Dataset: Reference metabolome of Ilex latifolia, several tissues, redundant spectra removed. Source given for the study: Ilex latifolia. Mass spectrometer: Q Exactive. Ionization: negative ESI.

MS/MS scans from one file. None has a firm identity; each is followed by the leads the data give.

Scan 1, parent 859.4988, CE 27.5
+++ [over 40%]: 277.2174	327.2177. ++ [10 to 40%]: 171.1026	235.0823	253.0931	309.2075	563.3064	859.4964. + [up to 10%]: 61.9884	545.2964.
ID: By mass alone: 171.1026 C9H15O3-. Formula: undetermined. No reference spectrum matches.

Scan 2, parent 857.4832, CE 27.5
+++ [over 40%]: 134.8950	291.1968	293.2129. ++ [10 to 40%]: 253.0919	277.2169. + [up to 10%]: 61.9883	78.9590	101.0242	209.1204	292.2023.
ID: By mass alone: 101.0242 C4H5O3-. Formula: undetermined. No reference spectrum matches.

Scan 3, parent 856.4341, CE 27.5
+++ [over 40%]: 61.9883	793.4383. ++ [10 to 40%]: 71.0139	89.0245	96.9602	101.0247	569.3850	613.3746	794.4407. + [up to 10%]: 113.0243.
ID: By mass alone: 113.0243 C5H5O3-, 101.0247 C4H5O3-, 89.0245 C3H5O3-, 71.0139 C3H3O2-. Formula: undetermined. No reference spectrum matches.

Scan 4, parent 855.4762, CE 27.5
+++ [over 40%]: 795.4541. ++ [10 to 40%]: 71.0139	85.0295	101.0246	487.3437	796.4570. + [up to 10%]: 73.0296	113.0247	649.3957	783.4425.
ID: Ion C44H71O16-, likely [M+CH3COO]- of C42H68O14; structure open.
Fragment ions: 795.4541: C42H67O14-; 649.3957: C36H57O10-; 487.3437: C30H47O5-; 113.0247: C5H5O3-; 101.0246: C4H5O3-; 85.0295: C4H5O2-; 73.0296: C3H5O2-; 71.0139: C3H3O2-

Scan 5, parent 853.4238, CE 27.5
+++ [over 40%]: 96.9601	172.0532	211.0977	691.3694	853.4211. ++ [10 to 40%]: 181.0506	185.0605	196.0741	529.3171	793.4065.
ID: Tentative composition C43H65O17-.
Fragment ions: 853.4211: C43H65O17- (precursor); 691.3694: C37H55O12-; 529.3171: C31H45O7-; 211.0977: C11H15O4-; 196.0741: C10H12O4-•; 185.0605: C12H9O2-; 181.0506: C9H9O4-; 172.0532: C11H8O2-•

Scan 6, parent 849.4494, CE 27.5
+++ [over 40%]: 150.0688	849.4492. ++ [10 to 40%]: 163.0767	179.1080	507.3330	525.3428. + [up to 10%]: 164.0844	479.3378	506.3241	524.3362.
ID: Formula: undetermined. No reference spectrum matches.

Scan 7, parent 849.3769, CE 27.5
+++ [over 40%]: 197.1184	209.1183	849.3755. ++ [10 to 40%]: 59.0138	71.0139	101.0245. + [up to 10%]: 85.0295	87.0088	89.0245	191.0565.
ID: Tentative composition C39H61O20-.
Fragment ions: 849.3755: C39H61O20- (precursor); 209.1183: C12H17O3-; 197.1184: C11H17O3-; 191.0565: C7H11O6-; 101.0245: C4H5O3-; 89.0245: C3H5O3-; 87.0088: C3H3O3-; 85.0295: C4H5O2-; 71.0139: C3H3O2-; 59.0138: C2H3O2-

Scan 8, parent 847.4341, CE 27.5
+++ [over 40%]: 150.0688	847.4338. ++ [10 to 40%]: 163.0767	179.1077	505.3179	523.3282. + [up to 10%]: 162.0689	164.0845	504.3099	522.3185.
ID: Tentative composition C41H67O18-.
Fragment ions: 847.4338: C41H67O18- (precursor); 523.3282: C29H47O8-; 505.3179: C29H45O7-; 504.3099: C29H44O7-•; 179.1077: C11H15O2-; 164.0845: C10H12O2-•; 163.0767: C10H11O2-; 162.0689: C10H10O2-•; 150.0688: C9H10O2-•

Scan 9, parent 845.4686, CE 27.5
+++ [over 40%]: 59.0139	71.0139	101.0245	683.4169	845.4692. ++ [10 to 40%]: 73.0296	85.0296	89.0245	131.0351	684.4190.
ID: Tentative composition C46H69O14-.
Fragment ions: 845.4692: C46H69O14- (precursor); 683.4169: C40H59O9-; 131.0351: C5H7O4-; 101.0245: C4H5O3-; 89.0245: C3H5O3-; 85.0296: C4H5O2-; 73.0296: C3H5O2-; 71.0139: C3H3O2-; 59.0139: C2H3O2-

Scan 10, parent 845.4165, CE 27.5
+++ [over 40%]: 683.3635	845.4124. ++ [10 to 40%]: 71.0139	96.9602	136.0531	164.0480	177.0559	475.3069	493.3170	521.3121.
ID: Precursor loses C6H10O5 to 683.3635, C12H20O10 to 521.3121. By mass alone: 71.0139 C3H3O2-. Formula: undetermined. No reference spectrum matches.

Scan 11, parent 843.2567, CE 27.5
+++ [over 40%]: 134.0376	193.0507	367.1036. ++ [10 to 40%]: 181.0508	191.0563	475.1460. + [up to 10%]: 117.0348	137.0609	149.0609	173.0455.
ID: Tentative composition C37H47O22-.
Fragment ions: 475.1460: C20H27O13-; 367.1036: C17H19O9-; 193.0507: C10H9O4-; 191.0563: C7H11O6-; 181.0508: C9H9O4-; 173.0455: C7H9O5-; 149.0609: C9H9O2-; 137.0609: C8H9O2-; 134.0376: C8H6O2-•; 117.0348: C8H5O-

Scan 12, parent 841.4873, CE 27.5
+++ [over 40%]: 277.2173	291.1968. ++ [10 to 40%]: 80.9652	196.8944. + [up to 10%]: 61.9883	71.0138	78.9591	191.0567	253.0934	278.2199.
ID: Tentative composition C44H74O13P-.
Fragment ions: 291.1968: C18H27O3-; 277.2173: C18H29O2-; 253.0934: C9H17O8-; 191.0567: C7H11O6-; 78.9591: O3P-; 71.0138: C3H3O2-

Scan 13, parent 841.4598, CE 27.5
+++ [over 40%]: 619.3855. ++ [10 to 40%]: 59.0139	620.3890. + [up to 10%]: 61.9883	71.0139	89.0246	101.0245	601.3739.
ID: [M+CH3COO]- of C41H66O14; probably 3-Ara-28-Glc-Bayogenin, CC1(C)CCC2(C(=O)OC3OC(CO)C(O)C(O)C3O)CCC3(C)C(=CCC4C5(C)CC(O)C(OC6OCC(O)C(O)C6O)C(C)(CO)C5CCC43C)C2C1 or a near isomer. Likely class: Prenol lipids.
Candidates for C41H66O14 [M+CH3COO]-, with the chance of each: Ilekudinoside D, CC1CCC2(C(=O)OC3OC(CO)C(O)C(O)C3O)CCC3(C)C(=CCC4C5(C)CCC(OC6OCC(O)C(O)C6O)C(C)(CO)C5CCC43C)C2C1(C)O: 0.19; 3-Ara-28-Glc-Bayogenin, CC1(C)CCC2(C(=O)OC3OC(CO)C(O)C(O)C3O)CCC3(C)C(=CCC4C5(C)CC(O)C(OC6OCC(O)C(O)C6O)C(C)(CO)C5CCC43C)C2C1: 0.04; other: 0.77
Fragment ions: 619.3855: C35H55O9-; 71.0139: C3H3O2-; 59.0139: C2H3O2-

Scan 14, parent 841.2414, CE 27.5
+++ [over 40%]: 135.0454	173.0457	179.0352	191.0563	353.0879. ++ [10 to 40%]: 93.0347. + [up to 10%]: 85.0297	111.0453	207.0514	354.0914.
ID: Tentative composition C37H45O22-.
Fragment ions: 353.0879: C16H17O9-; 207.0514: C7H11O7-; 191.0563: C7H11O6-; 179.0352: C9H7O4-; 173.0457: C7H9O5-; 135.0454: C8H7O2-; 111.0453: C6H7O2-; 93.0347: C6H5O-; 85.0297: C4H5O2-

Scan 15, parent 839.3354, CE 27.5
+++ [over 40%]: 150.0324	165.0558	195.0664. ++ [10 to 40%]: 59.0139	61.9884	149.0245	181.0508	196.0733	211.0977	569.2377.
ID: By mass alone: 149.0245 C8H5O3-, 59.0139 C2H3O2-. Formula: undetermined. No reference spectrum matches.

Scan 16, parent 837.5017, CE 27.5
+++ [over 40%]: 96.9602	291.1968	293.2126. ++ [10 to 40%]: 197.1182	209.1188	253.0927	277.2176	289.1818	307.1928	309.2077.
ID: Formula: undetermined. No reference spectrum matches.

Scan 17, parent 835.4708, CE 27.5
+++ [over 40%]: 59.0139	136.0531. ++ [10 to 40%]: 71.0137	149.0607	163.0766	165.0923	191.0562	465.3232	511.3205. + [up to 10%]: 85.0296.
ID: By mass alone: 85.0296 C4H5O2-, 71.0137 C3H3O2-, 59.0139 C2H3O2-. Formula: undetermined. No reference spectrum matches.

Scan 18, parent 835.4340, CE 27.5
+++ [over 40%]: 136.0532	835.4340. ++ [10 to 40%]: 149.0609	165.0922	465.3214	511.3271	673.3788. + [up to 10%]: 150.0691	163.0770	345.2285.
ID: Formula: undetermined. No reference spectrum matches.

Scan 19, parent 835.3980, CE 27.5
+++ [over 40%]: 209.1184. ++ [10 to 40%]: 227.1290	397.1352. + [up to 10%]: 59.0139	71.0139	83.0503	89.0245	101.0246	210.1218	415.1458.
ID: By mass alone: 101.0246 C4H5O3-, 89.0245 C3H5O3-, 83.0503 C5H7O-, 71.0139 C3H3O2-, 59.0139 C2H3O2-. Formula: undetermined. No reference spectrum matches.

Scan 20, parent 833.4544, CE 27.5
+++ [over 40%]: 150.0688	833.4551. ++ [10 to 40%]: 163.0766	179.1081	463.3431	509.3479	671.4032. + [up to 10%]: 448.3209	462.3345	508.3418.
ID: Precursor loses C6H10O5 to 671.4032, C12H20O10 to 509.3479. Formula: undetermined. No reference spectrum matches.

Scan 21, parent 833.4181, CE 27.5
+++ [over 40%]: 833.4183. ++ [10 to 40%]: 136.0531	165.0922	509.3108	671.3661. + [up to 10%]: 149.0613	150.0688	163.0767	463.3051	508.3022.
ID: Precursor loses C6H10O5 to 671.3661. Formula: undetermined. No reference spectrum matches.

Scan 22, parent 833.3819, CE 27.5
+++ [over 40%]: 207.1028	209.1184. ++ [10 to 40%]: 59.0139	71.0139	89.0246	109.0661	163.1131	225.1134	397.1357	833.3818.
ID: Tentative composition C39H61O19-.
Fragment ions: 833.3818: C39H61O19- (precursor); 397.1357: C15H25O12-; 225.1134: C12H17O4-; 209.1184: C12H17O3-; 207.1028: C12H15O3-; 163.1131: C11H15O-; 109.0661: C7H9O-; 89.0246: C3H5O3-; 71.0139: C3H3O2-; 59.0139: C2H3O2-

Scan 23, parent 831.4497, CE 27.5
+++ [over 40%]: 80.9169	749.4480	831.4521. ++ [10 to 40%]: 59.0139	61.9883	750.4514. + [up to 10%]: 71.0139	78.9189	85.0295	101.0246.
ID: By mass alone: 101.0246 C4H5O3-, 85.0295 C4H5O2-, 71.0139 C3H3O2-, 59.0139 C2H3O2-. Formula: undetermined. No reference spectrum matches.

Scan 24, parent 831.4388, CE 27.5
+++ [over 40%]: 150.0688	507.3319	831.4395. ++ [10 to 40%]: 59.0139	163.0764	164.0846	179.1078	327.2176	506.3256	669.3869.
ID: Ion C41H67O17-, likely [M-H]- of C41H68O17; structure open.
Fragment ions: 831.4395: C41H67O17- (precursor); 669.3869: C35H57O12-; 506.3256: C29H46O7-•; 327.2176: C18H31O5-; 179.1078: C11H15O2-; 164.0846: C10H12O2-•; 163.0764: C10H11O2-; 150.0688: C9H10O2-•; 59.0139: C2H3O2-

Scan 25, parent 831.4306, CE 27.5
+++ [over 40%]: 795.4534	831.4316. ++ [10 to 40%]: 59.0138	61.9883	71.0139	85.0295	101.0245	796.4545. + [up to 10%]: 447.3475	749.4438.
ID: By mass alone: 101.0245 C4H5O3-, 85.0295 C4H5O2-, 71.0139 C3H3O2-, 59.0138 C2H3O2-. Formula: undetermined. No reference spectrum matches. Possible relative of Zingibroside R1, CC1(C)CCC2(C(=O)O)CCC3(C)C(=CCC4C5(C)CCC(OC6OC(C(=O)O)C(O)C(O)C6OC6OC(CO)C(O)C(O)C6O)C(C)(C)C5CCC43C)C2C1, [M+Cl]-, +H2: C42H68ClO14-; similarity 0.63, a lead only.

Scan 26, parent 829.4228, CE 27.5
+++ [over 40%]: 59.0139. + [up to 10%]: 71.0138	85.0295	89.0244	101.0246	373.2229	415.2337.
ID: Tentative composition C41H65O17-.
Fragment ions: 415.2337: C21H35O8-; 373.2229: C19H33O7-; 101.0246: C4H5O3-; 71.0138: C3H3O2-; 59.0139: C2H3O2-

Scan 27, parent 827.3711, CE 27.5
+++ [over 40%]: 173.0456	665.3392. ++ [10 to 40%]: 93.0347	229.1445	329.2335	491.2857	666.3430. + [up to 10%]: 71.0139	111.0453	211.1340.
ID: Tentative composition C40H59O18-.
Fragment ions: 665.3392: C31H53O15-; 329.2335: C18H33O5-; 229.1445: C12H21O4-; 211.1340: C12H19O3-; 173.0456: C7H9O5-; 111.0453: C6H7O2-; 93.0347: C6H5O-; 71.0139: C3H3O2-

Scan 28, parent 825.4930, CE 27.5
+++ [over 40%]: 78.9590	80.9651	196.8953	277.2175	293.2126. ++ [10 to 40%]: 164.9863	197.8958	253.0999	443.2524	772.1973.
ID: Tentative composition C44H74O12P-.

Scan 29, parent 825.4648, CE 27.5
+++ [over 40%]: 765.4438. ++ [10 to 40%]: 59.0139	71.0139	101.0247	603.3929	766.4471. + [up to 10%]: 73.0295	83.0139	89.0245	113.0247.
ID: Ion C43H69O15-, likely [M+CH3COO]- of C41H66O13; structure open. Likely class: Prenol lipids.
Fragment ions: 765.4438: C41H65O13-; 603.3929: C35H55O8-; 113.0247: C5H5O3-; 101.0247: C4H5O3-; 89.0245: C3H5O3-; 83.0139: C4H3O2-; 73.0295: C3H5O2-; 71.0139: C3H3O2-; 59.0139: C2H3O2-

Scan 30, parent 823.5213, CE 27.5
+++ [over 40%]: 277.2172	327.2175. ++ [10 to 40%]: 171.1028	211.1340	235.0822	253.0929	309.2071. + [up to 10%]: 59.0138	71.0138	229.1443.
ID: By mass alone: 171.1028 C9H15O3-, 71.0138 C3H3O2-, 59.0138 C2H3O2-. Formula: undetermined. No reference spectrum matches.

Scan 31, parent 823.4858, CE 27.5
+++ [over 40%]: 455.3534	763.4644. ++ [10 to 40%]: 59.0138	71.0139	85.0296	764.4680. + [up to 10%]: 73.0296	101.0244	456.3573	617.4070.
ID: By mass alone: 101.0244 C4H5O3-, 85.0296 C4H5O2-, 73.0296 C3H5O2-, 71.0139 C3H3O2-, 59.0138 C2H3O2-. Formula: undetermined. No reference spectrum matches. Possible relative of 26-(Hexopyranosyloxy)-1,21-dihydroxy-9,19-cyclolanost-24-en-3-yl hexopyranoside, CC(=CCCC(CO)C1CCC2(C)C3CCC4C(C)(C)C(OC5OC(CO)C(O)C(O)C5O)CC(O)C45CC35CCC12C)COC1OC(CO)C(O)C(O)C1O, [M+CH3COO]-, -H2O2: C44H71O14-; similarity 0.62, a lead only.

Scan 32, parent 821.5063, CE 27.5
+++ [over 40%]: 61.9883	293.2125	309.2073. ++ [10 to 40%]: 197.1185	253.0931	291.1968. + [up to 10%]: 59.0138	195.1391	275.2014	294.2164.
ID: By mass alone: 59.0138 C2H3O2-. Formula: undetermined. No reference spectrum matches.

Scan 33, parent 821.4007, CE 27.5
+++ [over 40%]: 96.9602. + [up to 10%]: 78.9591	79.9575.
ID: Tentative composition C39H65O16S-.
Fragment ions: 96.9602: HO4S-

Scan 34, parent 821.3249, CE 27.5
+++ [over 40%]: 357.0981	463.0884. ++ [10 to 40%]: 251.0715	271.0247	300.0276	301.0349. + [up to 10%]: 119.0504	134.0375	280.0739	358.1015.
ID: Formula: undetermined. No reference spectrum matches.
